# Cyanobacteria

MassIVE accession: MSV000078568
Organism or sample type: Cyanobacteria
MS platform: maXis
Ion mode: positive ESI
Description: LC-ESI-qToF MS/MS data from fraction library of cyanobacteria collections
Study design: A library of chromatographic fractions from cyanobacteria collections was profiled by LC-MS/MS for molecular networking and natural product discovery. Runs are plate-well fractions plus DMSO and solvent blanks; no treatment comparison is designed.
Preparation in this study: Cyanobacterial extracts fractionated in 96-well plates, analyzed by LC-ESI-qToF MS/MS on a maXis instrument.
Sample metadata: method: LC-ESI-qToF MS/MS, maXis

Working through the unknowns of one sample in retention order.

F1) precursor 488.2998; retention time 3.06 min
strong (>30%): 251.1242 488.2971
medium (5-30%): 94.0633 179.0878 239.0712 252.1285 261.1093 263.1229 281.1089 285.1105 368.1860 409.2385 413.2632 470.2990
Ion formula probably C26H43NNaO6+. A better scan would help confirm this. Estimated probability 0.79.
Peak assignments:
239.0712 C15H11O3+
251.1242 C12H20NaO4+
263.1229 C13H20NaO4+
285.1105 C15H18NaO4+
413.2632 C24H38NaO4+ (C2H5NO2 lost)
488.2971 precursor

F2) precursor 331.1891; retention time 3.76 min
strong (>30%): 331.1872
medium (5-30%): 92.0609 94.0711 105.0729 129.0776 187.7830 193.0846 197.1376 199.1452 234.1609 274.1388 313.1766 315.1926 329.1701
Ion formula probably C20H27O4+. A better scan would help confirm this.

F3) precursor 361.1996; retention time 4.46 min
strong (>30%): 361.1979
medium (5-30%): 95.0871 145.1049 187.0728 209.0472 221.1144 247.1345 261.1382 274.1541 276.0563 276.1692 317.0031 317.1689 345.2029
Ion formula probably C17H25N6O3+. The call may need more than this one scan. Estimated probability 0.50.
Possible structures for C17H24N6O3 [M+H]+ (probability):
tryptophylarginine, NC(N)=NCCCC(NC(=O)C(N)Cc1c[nH]c2ccccc12)C(=O)O 0.18
other 0.82
Peak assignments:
95.0871 C7H11+
187.0728 C8H7N6+
274.1541 C15H20N3O2+ (C2H5N3O lost)
276.1692 C15H22N3O2+ (C2H3N3O lost)
317.1689 C15H21N6O2+ (C2H4O lost)
361.1979 precursor

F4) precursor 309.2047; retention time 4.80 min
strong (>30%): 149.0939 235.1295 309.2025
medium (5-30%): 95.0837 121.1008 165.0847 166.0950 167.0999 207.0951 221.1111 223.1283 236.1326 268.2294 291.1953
Likely formula C16H30O4 ([M+Na]+, ion C16H30NaO4+). A better scan would help confirm this. Estimated probability 0.77.
Peak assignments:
121.1008 C9H13+
149.0939 C8H14NaO+
223.1283 C11H20NaO3+ (C5H10O lost)
235.1295 C12H20NaO3+ (C4H10O lost)
291.1953 C16H28NaO3+ (H2O lost)
309.2025 precursor

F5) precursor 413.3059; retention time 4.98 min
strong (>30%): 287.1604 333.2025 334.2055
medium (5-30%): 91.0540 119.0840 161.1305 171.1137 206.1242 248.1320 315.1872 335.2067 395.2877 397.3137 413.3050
Ion formula probably C27H41O3+. The call may need more than this one scan. Much of the strong signal is not assigned to this ion.

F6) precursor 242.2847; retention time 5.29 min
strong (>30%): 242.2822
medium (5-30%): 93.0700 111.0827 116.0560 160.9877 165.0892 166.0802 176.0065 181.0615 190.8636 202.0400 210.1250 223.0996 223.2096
Ion formula probably C16H36N+. A better scan would help confirm this.

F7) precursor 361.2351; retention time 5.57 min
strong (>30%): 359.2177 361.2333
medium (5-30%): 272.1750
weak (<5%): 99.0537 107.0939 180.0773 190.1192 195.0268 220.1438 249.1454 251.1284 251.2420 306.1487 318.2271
Ion formula probably C22H33O4+. A better scan would help confirm this.

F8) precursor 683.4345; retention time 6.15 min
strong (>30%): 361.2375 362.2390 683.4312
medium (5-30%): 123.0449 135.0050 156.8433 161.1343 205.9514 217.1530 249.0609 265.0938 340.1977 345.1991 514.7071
Ion formula probably C35H64NaO11+. Another ion of the same compound would help confirm this. Estimated probability 0.71.
Peak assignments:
123.0449 C7H7O2+
135.0050 C5H4NaO3+
265.0938 C10H17O8+
683.4312 precursor

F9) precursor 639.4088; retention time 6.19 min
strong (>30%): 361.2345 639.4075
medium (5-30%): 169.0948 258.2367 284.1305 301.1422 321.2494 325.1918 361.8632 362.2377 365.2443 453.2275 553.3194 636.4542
Tentatively Nonoxynol-9, CCCCCCCCCc1ccc(OCCOCCOCCOCCOCCOCCOCCOCCOCCO)cc1 or a related isomer (C33H60O10, [M+Na]+). Another ion of the same compound would help confirm this. Estimated probability 0.63.
Peak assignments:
361.2345 C20H34NaO4+
639.4075 precursor

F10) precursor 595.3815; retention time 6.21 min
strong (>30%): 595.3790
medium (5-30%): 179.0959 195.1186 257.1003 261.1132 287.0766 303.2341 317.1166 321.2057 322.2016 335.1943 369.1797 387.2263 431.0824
Ion formula probably C31H56NaO9+. Another ion of the same compound would help confirm this.

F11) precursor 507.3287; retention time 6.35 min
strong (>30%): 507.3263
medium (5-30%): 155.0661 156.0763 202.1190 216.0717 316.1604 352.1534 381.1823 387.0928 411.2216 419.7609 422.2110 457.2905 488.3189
Ion formula probably C29H47O7+. A better scan would help confirm this.

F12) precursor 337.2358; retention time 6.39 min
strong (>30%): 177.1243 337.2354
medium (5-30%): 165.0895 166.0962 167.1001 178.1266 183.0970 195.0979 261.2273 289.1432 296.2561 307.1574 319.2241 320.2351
Ion formula probably C20H33O4+. A better scan would help confirm this. Much of the strong signal is not assigned to this ion.

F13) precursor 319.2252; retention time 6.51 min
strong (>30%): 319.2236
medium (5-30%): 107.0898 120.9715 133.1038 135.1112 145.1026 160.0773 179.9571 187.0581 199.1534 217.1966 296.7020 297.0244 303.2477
Ion formula probably C20H31O3+. A better scan would help confirm this.

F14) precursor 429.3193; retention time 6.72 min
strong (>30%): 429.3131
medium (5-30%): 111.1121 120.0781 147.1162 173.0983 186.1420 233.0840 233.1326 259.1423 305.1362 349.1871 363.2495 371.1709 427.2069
Ion formula probably C22H46NaO6+. Another ion of the same compound would help confirm this.

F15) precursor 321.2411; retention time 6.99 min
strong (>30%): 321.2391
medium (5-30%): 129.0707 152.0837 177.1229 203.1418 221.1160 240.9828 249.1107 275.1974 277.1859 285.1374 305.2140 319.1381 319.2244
Ion formula probably C20H33O3+. A better scan would help confirm this.
